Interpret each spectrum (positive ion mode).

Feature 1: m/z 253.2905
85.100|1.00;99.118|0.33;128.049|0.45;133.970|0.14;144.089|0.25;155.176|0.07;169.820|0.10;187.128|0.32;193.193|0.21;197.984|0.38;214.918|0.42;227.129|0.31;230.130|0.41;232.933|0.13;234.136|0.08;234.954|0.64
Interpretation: Small ions: 99.118 C7H15+, 85.100 C6H13+. Retention time: 5.6 min.

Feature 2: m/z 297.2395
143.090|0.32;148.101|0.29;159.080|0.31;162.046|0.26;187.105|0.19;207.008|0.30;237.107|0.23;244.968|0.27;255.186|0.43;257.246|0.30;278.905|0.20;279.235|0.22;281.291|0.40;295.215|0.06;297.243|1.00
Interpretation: Ion formula probably C16H34NaO3+. This ion alone may not settle the call. Much of the strong signal is not assigned to this ion. Retention time: 7.5 min.

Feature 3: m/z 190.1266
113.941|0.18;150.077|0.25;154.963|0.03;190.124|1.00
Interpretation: Ion formula probably C9H20NOS+. Retention time: 7.6 min.

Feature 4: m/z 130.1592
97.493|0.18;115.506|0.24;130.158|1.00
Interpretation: Ion formula probably C8H20N+. This scan alone may not settle the call. Retention time: 3.9 min.

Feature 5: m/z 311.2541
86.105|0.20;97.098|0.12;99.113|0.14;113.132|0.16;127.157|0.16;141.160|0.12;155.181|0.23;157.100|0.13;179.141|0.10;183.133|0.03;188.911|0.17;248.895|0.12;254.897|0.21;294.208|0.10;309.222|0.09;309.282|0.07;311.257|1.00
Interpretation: Small ions: 155.181 C11H23+, 113.132 C8H17+. Retention time: 1.1 min.

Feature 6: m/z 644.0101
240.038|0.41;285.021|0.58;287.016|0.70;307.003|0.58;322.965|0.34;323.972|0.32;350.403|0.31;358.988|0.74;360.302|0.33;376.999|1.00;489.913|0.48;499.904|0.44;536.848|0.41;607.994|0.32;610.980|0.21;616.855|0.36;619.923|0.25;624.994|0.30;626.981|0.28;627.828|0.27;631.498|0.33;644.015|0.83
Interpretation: Losses from the precursor: NH3 to 626.981, 2 H2O to 607.994. Retention time: 2.7 min.

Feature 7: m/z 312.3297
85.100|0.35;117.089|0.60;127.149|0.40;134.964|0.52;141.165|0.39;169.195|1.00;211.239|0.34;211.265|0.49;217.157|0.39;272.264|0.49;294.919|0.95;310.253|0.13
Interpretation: Ion formula probably C20H42NO+. This scan alone may not settle the call. Retention time: 2.2 min.

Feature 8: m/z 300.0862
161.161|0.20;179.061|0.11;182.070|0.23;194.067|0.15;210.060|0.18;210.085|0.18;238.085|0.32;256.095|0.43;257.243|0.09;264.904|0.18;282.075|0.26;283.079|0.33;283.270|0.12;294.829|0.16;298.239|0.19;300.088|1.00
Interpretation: Ranked ion formulas (unconfirmed): C11H14N3O7+ (60% of fragment height). Losses from the precursor: H2O to 282.075, CO2 to 256.095. Retention time: 1.6 min.

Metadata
Acquired on: maXis
Run type: pooled QC
Method: C18 reverse phase, ESI positive, maXis
Study: Shiseido skin samples
